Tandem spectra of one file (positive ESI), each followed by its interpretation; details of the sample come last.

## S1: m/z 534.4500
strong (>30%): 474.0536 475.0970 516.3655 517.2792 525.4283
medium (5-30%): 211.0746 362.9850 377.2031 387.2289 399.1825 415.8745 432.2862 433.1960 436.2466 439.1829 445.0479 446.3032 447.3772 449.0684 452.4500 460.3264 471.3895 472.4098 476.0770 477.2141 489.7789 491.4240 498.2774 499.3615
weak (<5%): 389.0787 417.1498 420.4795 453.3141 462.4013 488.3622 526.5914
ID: Tentative composition C33H60NO4+. This scan alone may not settle the call. Retention time: 30.8 min.

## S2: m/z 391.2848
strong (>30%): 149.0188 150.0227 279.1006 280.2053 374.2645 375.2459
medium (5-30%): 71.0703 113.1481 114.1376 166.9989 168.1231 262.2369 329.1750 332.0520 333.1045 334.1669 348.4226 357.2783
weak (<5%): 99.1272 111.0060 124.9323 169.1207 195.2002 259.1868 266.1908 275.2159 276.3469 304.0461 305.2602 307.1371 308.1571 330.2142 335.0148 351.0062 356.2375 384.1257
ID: Tentative composition C24H39O4+. Much of the strong signal is not assigned to this ion. Retention time: 30.9 min.

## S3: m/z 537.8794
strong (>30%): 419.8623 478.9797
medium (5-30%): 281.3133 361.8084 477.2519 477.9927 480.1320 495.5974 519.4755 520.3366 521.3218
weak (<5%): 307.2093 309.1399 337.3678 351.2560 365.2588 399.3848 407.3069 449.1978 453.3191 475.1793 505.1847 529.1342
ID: Reads as inorganic or metal-containing ion. This scan alone may not settle the call. Retention time: 31.0 min.

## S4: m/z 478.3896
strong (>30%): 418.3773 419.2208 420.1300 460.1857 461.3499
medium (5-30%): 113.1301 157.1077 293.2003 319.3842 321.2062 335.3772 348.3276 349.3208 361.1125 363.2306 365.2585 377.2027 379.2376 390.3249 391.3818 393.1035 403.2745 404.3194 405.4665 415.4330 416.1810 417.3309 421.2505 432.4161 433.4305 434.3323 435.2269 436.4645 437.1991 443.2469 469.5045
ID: Tentative composition C29H52NO4+. Retention time: 31.2 min.

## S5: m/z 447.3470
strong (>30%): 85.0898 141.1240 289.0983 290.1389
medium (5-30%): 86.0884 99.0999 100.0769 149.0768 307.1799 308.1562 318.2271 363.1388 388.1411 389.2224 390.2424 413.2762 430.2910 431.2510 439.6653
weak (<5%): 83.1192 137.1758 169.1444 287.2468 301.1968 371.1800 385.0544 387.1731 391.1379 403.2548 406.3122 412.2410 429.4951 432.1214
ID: Tentative composition C28H47O4+. This scan alone may not settle the call. Much of the strong signal is not assigned to this ion. Retention time: 31.4 min.

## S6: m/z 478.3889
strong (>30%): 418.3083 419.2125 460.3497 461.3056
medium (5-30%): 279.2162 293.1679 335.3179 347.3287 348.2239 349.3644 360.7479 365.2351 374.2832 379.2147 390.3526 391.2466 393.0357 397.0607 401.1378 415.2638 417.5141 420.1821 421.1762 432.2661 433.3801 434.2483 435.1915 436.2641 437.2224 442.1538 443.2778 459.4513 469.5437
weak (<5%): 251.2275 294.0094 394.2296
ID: Tentative composition C29H52NO4+. This scan alone may not settle the call. Retention time: 31.8 min.

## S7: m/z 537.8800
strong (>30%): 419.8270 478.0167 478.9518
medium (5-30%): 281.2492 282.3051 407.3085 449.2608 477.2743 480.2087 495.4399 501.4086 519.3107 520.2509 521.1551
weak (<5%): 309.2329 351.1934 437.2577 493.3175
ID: Reads as inorganic or metal-containing ion. This scan alone may not settle the call. Retention time: 32.2 min.

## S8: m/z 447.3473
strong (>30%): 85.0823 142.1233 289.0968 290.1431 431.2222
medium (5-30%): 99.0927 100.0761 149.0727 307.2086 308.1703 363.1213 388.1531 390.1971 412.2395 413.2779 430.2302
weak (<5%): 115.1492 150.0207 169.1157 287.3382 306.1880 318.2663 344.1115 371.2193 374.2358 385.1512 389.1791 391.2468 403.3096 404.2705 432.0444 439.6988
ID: Tentative composition C28H47O4+. This scan alone may not settle the call. Much of the strong signal is not assigned to this ion. Retention time: 32.3 min.

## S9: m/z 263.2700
strong (>30%): 132.1385 [C7H18NO+ (C7H17NO lost)]
medium (5-30%): 104.9923
ID: Tentative composition C14H35N2O2+. Retention time: 32.3 min.

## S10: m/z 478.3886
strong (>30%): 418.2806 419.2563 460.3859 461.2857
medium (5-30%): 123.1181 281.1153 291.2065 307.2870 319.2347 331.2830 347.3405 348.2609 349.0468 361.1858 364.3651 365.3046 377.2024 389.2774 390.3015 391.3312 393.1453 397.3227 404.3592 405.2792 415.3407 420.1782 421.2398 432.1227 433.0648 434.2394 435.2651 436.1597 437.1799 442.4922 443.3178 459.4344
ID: Tentative composition C29H52NO4+. Retention time: 32.4 min.

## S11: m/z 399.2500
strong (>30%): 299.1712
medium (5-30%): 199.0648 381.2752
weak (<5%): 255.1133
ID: Tentative composition C18H40O7P+. This scan alone may not settle the call. Much of the strong signal is not assigned to this ion. Retention time: 32.5 min.

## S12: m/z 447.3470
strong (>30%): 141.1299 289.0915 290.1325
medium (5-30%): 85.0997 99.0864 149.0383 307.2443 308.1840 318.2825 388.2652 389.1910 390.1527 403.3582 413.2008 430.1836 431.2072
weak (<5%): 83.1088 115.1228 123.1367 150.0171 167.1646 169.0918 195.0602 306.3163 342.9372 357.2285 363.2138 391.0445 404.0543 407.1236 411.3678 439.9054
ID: Tentative composition C28H47O4+. Much of the strong signal is not assigned to this ion. Retention time: 32.7 min.

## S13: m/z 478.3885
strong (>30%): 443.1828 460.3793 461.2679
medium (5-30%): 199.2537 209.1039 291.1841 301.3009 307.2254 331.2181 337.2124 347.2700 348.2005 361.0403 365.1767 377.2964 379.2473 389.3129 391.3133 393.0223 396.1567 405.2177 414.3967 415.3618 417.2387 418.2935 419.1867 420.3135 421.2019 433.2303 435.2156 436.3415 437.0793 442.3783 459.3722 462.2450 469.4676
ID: Tentative composition C29H52NO4+. Retention time: 33.0 min.

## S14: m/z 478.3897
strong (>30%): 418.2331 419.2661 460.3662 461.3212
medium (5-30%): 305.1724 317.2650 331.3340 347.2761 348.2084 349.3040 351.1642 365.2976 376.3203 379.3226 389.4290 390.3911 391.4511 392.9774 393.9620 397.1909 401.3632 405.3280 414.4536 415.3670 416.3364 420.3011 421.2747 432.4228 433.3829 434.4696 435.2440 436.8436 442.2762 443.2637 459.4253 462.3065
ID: Tentative composition C29H52NO4+. This scan alone may not settle the call. Retention time: 33.4 min.

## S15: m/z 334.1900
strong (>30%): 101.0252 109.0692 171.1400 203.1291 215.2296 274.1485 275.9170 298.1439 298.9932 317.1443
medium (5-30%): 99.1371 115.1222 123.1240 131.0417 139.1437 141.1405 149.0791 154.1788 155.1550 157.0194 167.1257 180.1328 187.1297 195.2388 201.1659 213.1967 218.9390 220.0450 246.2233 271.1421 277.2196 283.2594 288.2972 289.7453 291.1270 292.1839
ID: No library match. No confident formula. Low-mass fragments fit 155.1550 C9H19N2+, 115.1222 C6H15N2+. Retention time: 33.7 min.

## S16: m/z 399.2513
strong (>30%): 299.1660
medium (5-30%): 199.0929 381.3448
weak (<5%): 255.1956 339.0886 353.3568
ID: The ion is C18H40O7P+. This scan alone may not settle the call. Much of the strong signal is not assigned to this ion. Retention time: 33.8 min.

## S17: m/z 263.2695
strong (>30%): 132.1385 [C7H18NO+ (C7H17NO lost)]
medium (5-30%): 104.9924
ID: Tentative composition C14H35N2O2+. Retention time: 33.9 min.

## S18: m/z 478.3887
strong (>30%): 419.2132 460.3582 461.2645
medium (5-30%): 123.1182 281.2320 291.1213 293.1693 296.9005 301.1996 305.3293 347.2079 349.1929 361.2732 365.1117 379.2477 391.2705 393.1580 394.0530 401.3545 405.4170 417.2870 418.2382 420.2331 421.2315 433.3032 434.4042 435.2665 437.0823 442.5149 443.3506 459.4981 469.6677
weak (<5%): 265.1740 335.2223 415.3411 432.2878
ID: Tentative composition C29H52NO4+. This scan alone may not settle the call. Retention time: 34.0 min.

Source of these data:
Sample origin: Homo sapiens
Instrument: LTQ Velos ETD
Method: LC-MS/MS lipidomics positive mode
Material: blood plasma
Clinical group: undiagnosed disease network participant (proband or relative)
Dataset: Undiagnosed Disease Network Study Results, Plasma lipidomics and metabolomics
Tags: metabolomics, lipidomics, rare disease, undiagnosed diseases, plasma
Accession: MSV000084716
